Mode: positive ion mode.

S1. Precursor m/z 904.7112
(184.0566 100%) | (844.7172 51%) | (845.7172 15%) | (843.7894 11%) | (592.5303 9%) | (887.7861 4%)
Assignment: Tentative composition C54H99NO7P+. A better scan would help confirm this. RT = 1430 s

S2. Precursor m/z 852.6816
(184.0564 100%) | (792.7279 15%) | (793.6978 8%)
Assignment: Tentative composition C50H95NO7P+. A better scan would help confirm this. RT = 1431 s

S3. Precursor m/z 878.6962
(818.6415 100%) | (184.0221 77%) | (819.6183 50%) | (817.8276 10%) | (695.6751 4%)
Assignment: Tentative composition C52H97NO7P+. A better scan would help confirm this. RT = 1436 s

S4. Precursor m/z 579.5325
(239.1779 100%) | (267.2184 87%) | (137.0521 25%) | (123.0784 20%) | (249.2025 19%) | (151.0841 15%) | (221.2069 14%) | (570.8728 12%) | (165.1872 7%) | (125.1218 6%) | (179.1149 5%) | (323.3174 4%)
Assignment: Composition C37H71O4+; not identified further. A better scan would help confirm this. RT = 1445 s

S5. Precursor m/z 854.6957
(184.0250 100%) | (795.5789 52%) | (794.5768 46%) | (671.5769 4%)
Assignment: Tentative composition C50H97NO7P+. A better scan would help confirm this. RT = 1445 s

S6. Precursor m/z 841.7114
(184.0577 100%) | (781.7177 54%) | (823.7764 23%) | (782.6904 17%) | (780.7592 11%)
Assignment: Tentative composition C49H98N2O6P+. A better scan would help confirm this. Some main peaks are unassigned, so the spectrum may be mixed. RT = 1454 s

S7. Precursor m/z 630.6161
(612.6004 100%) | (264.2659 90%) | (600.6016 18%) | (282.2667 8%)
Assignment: Tentative composition C42H80NO2+. A better scan would help confirm this. RT = 1457 s

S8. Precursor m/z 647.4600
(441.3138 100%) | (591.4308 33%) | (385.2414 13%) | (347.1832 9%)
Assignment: Tentative composition C42H64O3P+. A better scan would help confirm this. RT = 1470 s

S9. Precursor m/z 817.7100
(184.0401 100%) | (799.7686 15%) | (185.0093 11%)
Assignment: Tentative composition C47H98N2O6P+. A better scan would help confirm this. RT = 1471 s

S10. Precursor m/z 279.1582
(149.0233 100%) (C8H5O3+) | (262.1794 4%)
Assignment: Likely formula C16H22O4 ([M+H]+, ion C16H23O4+). Class: Benzene and substituted derivatives. Estimated probability 0.98. RT = 1481 s.
Structure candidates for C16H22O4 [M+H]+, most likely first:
  Dibutyl phthalate, CCCCOC(=O)c1ccccc1C(=O)OCCCC 30%
  Diisobutyl phthalate, CC(C)COC(=O)c1ccccc1C(=O)OCC(C)C 11%
  MEHP, CCCCC(CC)COC(=O)c1ccccc1C(=O)O 7%
  Octyl hydrogen phthalate, CCCCCCCCOC(=O)c1ccccc1C(=O)O 5%
  not listed 47%

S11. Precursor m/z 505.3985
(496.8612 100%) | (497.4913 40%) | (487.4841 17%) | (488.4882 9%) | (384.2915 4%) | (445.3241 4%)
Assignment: Tentative composition C30H53N2O4+. A better scan would help confirm this. Some main peaks are unassigned, so the spectrum may be mixed. RT = 1485 s

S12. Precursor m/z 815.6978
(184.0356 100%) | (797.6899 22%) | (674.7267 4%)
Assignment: Tentative composition C47H96N2O6P+. RT = 1486 s

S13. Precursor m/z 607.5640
(607.5659 100%) (precursor) | (95.0853 30%) (C7H11+) | (109.1011 23%) (C8H13+) | (267.2684 17%) (C18H35O+) | (97.1010 16%) (C7H13+) | (123.1168 15%) (C9H15+) | (111.1168 10%) (C8H15+) | (137.1325 8%) (C10H17+) | (249.2577 5%) (C18H33+) | (151.1482 3%) (C11H19+) | (125.1325 2%) (C9H17+) | (268.2716 2%) | (165.1639 2%) (C12H21+) | (96.0886 1%)
Assignment: Composition C39H75O4+; not identified further. Class: Glycerolipids. Estimated probability 1.00. RT = 1491 s

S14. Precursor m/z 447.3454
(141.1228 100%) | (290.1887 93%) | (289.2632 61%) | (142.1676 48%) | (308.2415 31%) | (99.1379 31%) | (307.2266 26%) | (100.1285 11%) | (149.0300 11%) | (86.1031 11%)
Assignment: Tentative composition C28H47O4+. A better scan would help confirm this. Some main peaks are unassigned, so the spectrum may be mixed. RT = 1493 s

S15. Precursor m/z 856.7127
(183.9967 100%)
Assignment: Tentative composition C50H99NO7P+. A better scan would help confirm this. Some main peaks are unassigned, so the spectrum may be mixed. RT = 1498 s

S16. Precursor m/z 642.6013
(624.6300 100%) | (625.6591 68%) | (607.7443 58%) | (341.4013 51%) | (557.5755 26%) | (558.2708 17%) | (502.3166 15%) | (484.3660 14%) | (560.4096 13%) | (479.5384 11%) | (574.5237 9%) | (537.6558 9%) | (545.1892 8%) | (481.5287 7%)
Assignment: Tentative composition C39H80NO5+. A better scan would help confirm this. RT = 1500 s

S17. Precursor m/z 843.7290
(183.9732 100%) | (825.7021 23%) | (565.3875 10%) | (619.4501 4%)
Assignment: Tentative composition C49H100N2O6P+. A better scan would help confirm this. Some main peaks are unassigned, so the spectrum may be mixed. RT = 1502 s

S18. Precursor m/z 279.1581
(149.0234 100%) (C8H5O3+) | (262.1802 5%) | (109.1010 4%) (C8H13+)
Assignment: [M+H]+ of C16H22O4; a weak lead is Dibutyl phthalate, CCCCOC(=O)c1ccccc1C(=O)OCCCC or something close to it. Class: Benzene and substituted derivatives. Estimated probability 0.52. RT = 1514 s.
Structure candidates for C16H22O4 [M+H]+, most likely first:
  Dibutyl phthalate, CCCCOC(=O)c1ccccc1C(=O)OCCCC 52%
  Diisobutyl phthalate, CC(C)COC(=O)c1ccccc1C(=O)OCC(C)C 7%
  MEHP, CCCCC(CC)COC(=O)c1ccccc1C(=O)O 5%
  not listed 36%

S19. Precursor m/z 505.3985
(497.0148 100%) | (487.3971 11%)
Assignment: Tentative composition C30H53N2O4+. A better scan would help confirm this. Some main peaks are unassigned, so the spectrum may be mixed. RT = 1523 s

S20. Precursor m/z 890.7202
(873.7197 100%) (C57H95NO5+•) | (571.4757 70%) (C40H61NO+•) | (595.4882 43%) | (597.4712 39%) | (593.5014 20%) (C36H67NO5+•) | (619.5217 11%) | (855.7188 8%) | (569.4796 6%) | (599.5104 5%) | (573.4962 5%) | (621.5158 4%)
Assignment: Tentative composition C57H96NO6+. Class: Glycerolipids. Estimated probability 0.80. RT = 1532 s

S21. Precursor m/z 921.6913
(921.6926 100%) (precursor) | (619.4700 20%) | (643.4698 20%) | (641.4538 13%) | (597.4877 12%) | (621.4869 7%) | (644.4726 5%) | (620.4732 4%) | (325.2136 4%) (C20H30NaO2+) | (642.4568 3%) | (335.2579 3%) (C21H35O3+) | (337.2734 3%) (C21H37O3+) | (598.4920 3%) | (95.0853 3%) (C7H11+)
Assignment: Tentative composition C59H94NaO6+. RT = 1541 s

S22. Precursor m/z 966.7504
(621.5040 100%) (C45H65O+) | (647.5121 80%) (C39H69NO6+•) | (949.7527 46%) (C63H99NO5+•) | (645.5095 20%) (C40H69O6+) | (337.2415 18%) (C23H31NO+•) | (669.4921 10%) (C41H67NO6+•) | (671.5346 5%) | (335.2095 4%) | (623.5169 4%) (C45H67O+)
Assignment: Tentative composition C63H100NO6+. Estimated probability 0.85. RT = 1544 s

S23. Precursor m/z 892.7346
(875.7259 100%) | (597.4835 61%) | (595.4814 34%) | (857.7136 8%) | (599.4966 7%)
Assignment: Tentative composition C57H98NO6+. A better scan would help confirm this. Some main peaks are unassigned, so the spectrum may be mixed. RT = 1545 s

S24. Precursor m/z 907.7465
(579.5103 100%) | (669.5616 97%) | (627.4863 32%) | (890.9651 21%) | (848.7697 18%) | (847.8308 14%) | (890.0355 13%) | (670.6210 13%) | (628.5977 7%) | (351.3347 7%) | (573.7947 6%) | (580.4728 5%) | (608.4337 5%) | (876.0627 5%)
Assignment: Tentative composition C57H99N2O6+. Another ion of the same compound would help confirm this. RT = 1545 s

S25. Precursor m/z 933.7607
(915.7457 100%) | (916.8368 82%) | (599.5516 46%) | (637.5927 22%) (C44H77O2+) | (634.5239 21%) (C38H70N2O5+•) | (635.4966 20%) (C37H67N2O6+) | (605.4901 20%) | (598.5753 20%) (C37H76NO4+) | (873.6788 18%) (C56H91NO6+•) | (600.4719 17%) (C38H64O5+•) | (667.4672 16%) (C40H63N2O6+) | (631.5941 14%) (C44H75N2+) | (636.6490 13%) | (668.5690 11%)
Assignment: Tentative composition C59H101N2O6+. Another ion of the same compound would help confirm this. Estimated probability 0.75. RT = 1547 s

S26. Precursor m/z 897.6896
(619.5044 100%) (C40H68NaO3+) | (617.6031 42%) (C45H77+) | (620.3635 12%) | (618.8845 9%) | (597.5249 8%) (C40H69O3+)
Assignment: Tentative composition C57H94NaO6+. Estimated probability 0.59. RT = 1548 s

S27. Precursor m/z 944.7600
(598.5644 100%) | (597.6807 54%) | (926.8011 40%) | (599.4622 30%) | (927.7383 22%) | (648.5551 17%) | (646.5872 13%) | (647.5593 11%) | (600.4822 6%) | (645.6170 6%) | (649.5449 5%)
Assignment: Tentative composition C61H100NO6+. The selected precursor is its M+2 isotope peak. RT = 1551 s

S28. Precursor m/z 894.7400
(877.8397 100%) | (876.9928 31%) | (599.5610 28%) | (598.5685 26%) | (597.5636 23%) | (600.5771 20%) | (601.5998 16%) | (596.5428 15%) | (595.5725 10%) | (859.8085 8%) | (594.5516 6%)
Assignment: Tentative composition C57H98NO6+. The selected precursor is its M+2 isotope peak. RT = 1557 s

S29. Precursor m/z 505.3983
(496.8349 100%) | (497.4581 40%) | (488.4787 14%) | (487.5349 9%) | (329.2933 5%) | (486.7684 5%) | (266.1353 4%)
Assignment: Reads as siloxane background ion. A better scan would help confirm this. Estimated probability 0.93. RT = 1562 s

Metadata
Sample origin: Homo sapiens
MS platform: LTQ Velos ETD
Material: blood plasma
Clinical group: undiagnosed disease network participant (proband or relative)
Method: LC-MS/MS lipidomics, positive mode
Title: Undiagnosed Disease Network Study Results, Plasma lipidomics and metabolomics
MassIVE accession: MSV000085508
